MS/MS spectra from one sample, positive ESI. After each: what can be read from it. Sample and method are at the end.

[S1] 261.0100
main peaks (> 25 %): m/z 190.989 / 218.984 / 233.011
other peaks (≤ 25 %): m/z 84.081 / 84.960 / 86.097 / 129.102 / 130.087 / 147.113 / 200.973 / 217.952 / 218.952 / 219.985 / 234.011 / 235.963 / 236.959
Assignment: Reads as metal adduct ion. Estimated probability 0.52. Retention time: 0.2 min.

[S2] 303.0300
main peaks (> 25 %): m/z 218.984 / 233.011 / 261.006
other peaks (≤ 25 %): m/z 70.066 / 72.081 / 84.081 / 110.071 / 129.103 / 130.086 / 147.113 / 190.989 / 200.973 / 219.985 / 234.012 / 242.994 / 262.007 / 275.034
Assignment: By mass alone: 84.081 C5H10N+, 72.081 C4H10N+. Retention time: 0.2 min.

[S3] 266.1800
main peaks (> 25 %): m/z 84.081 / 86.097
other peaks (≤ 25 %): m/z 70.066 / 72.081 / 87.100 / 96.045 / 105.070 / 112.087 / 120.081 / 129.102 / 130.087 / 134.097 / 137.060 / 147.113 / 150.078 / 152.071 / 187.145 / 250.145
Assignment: By mass alone: 86.097 C5H12N+, 72.081 C4H10N+. Retention time: 0.5 min.

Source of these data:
Source: Mus musculus
Acquired on: Q Exactive
Extract: methanol-water (1:1)
Method: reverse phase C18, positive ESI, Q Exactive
Project: ABX 3D Mouse Plates 1-16
